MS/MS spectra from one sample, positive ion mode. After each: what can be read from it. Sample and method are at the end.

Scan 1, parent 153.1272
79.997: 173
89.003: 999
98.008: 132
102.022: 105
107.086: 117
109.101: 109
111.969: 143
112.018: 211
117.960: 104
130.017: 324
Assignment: Ion C10H17O+, likely [M+H]+ of C10H16O; structure open. RT = 9.1 min

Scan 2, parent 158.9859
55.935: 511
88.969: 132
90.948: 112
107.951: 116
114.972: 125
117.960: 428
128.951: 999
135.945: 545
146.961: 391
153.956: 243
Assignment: Reads as inorganic or metal-containing ion. Confidence 0.80. RT = 9.1 min

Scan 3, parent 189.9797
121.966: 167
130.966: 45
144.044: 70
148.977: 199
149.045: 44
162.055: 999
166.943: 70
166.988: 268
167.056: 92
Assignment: Reads as inorganic or metal-containing ion. A better scan would help confirm this. Confidence 0.78. RT = 9.1 min

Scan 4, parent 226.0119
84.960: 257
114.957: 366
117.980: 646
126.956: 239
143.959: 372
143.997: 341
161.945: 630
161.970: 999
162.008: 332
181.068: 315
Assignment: Reads as inorganic or metal-containing ion. Confidence 0.80. RT = 9.1 min

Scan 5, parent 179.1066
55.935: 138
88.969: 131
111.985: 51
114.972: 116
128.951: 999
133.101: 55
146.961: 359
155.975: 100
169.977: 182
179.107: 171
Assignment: Composition C11H15O2+; not identified further. This ion alone may not settle the call. Some main peaks are unassigned, so the spectrum may be mixed. RT = 9.1 min

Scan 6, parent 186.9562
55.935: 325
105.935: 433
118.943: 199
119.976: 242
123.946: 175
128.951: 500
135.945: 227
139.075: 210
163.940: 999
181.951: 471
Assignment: Reads as inorganic or metal-containing ion. Confidence 0.80. RT = 9.1 min

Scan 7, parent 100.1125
55.055: 308 (C4H7+ (C2H7N lost))
58.066: 39 (C3H8N+ (C3H6 lost))
64.052: 34
72.082: 162 (C4H10N+ (C2H4 lost))
74.101: 32
83.025: 135
83.086: 369 (C6H11+ (NH3 lost))
88.872: 34
90.926: 35
100.113: 999 (C6H14N+ precursor)
Assignment: Ion C6H14N+, likely [M+H]+ of C6H13N; structure open. Class: Organonitrogen compounds. Confidence 0.86. RT = 9.1 min.
Structure candidates for C6H13N [M+H]+, most likely first: Cyclohexylamine, NC1CCCCC1, p=0.12; 2,2,3,3-tetramethylaziridine, CC1(C)NC1(C)C, p=0.04; something else, p=0.84

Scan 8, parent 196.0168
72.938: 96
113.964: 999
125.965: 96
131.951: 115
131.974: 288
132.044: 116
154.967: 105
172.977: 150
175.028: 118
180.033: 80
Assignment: Reads as inorganic or metal-containing ion. Confidence 0.80. RT = 9.1 min

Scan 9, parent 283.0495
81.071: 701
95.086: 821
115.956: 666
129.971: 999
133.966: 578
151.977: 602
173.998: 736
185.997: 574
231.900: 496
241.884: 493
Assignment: Low-mass fragments fit 95.086 C7H11+, 81.071 C6H9+. Candidate ion formulas, none certain: C10H11N4O4S+ (58% of fragment height). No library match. RT = 9.1 min

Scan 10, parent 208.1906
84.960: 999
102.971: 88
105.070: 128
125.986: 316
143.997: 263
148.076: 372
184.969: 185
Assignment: Reads as inorganic or metal-containing ion. A better scan would help confirm this. Confidence 0.78. RT = 9.1 min

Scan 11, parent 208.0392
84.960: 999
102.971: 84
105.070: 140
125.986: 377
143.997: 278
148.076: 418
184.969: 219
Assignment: Reads as inorganic or metal-containing ion. Confidence 0.80. RT = 9.1 min

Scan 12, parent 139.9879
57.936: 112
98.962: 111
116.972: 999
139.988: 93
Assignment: Reads as inorganic or metal-containing ion. Confidence 0.80. RT = 9.1 min

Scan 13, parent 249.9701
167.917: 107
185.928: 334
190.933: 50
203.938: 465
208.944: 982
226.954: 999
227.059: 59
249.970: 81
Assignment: Reads as inorganic or metal-containing ion. Confidence 0.80. RT = 9.1 min

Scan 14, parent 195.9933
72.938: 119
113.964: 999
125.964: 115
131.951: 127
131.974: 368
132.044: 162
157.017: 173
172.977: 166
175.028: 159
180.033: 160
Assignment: Reads as inorganic or metal-containing ion. Confidence 0.80. RT = 9.2 min

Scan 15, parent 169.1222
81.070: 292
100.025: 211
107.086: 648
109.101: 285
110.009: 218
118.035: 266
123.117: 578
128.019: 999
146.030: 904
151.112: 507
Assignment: Ion C10H17O2+, likely [M+H]+ of C10H16O2; structure open. Some main peaks are unassigned, so the spectrum may be mixed. RT = 9.2 min

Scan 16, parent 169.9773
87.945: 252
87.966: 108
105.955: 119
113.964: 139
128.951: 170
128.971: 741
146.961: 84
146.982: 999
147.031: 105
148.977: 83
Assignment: Reads as inorganic or metal-containing ion. Confidence 0.80. RT = 9.2 min

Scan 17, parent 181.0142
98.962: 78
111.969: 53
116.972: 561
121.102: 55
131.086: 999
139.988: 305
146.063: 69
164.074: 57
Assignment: Formula: undetermined. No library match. RT = 9.2 min

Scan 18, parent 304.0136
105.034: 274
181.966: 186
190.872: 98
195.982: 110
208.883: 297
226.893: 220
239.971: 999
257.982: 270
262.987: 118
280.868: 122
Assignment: Reads as inorganic or metal-containing ion. Confidence 0.80. RT = 9.2 min

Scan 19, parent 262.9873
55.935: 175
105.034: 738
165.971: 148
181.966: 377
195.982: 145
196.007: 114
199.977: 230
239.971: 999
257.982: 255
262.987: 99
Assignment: Reads as inorganic or metal-containing ion. Confidence 0.80. RT = 9.2 min

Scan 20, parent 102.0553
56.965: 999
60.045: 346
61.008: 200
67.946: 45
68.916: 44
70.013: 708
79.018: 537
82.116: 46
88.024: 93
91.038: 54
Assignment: Ion C4H8NO2+, likely [M+H]+ of C4H7NO2; structure open. Some main peaks are unassigned, so the spectrum may be mixed. RT = 9.2 min

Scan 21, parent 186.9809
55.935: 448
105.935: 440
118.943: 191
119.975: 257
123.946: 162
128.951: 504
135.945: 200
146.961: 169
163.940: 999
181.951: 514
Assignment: Reads as inorganic or metal-containing ion. Confidence 0.80. RT = 9.2 min

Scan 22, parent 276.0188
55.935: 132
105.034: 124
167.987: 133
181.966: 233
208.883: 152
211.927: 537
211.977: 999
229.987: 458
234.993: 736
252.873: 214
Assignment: Reads as inorganic or metal-containing ion. Confidence 0.80. RT = 9.2 min

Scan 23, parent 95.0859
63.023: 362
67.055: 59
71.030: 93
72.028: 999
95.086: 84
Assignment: Ion formula probably C7H11+. Possibly formed in the source. Some main peaks are unassigned, so the spectrum may be mixed. RT = 9.2 min

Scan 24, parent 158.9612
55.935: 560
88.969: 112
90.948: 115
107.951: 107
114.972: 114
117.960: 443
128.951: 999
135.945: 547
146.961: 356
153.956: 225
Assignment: Reads as inorganic or metal-containing ion. Confidence 0.80. RT = 9.2 min

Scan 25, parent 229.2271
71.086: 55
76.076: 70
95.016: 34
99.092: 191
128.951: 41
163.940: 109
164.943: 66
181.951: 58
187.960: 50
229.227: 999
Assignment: Low-mass fragments fit 99.092 C5H11N2+, 76.076 C3H10NO+, 71.086 C5H11+. Formula: undetermined. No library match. RT = 9.2 min

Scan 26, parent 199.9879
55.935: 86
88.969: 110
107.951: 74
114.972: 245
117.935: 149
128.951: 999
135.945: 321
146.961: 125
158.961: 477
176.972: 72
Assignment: Reads as inorganic or metal-containing ion. Confidence 0.80. RT = 9.3 min

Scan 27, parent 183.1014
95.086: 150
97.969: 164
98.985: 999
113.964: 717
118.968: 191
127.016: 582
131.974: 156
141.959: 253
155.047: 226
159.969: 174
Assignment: Ion formula probably C10H15O3+. Some main peaks are unassigned, so the spectrum may be mixed. RT = 9.3 min

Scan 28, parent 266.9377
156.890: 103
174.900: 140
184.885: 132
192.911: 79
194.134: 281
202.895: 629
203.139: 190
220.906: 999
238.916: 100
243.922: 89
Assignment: Reads as inorganic or metal-containing ion. Confidence 0.80. RT = 9.3 min

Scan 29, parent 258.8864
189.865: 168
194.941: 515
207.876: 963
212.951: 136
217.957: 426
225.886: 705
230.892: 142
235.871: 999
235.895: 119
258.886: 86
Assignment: Probably not a sample metabolite as such: iron adduct ion, Fe2C4H5NO5+. Confidence 0.76. RT = 9.3 min

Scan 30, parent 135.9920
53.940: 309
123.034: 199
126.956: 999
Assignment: Reads as inorganic or metal-containing ion. A better scan would help confirm this. Confidence 0.78. RT = 9.3 min

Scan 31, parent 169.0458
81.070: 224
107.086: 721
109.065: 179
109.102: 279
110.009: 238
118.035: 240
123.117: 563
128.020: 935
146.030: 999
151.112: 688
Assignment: Formula: undetermined. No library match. RT = 9.3 min

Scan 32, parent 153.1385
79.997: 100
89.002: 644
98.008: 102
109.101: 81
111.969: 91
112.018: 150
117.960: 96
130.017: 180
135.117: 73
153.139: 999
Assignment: Composition C9H17N2+; not identified further. This ion alone may not settle the call. Some main peaks are unassigned, so the spectrum may be mixed. RT = 9.3 min

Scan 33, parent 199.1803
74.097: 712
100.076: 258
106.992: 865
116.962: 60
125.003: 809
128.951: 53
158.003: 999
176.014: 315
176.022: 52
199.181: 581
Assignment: Ion formula probably C11H23N2O+. Some main peaks are unassigned, so the spectrum may be mixed. RT = 9.3 min

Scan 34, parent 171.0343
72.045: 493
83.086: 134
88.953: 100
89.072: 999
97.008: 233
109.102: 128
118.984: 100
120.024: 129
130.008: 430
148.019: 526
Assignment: Formula: undetermined. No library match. RT = 9.3 min

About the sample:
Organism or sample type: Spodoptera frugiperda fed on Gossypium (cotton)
Acquired on: Q Exactive
Preparation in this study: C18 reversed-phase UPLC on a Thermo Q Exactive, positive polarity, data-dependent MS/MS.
Method: C18 reversed phase UPLC, positive mode, Q Exactive
Material: larval faeces
Project: Massive Cotton pos gutcontent faeces
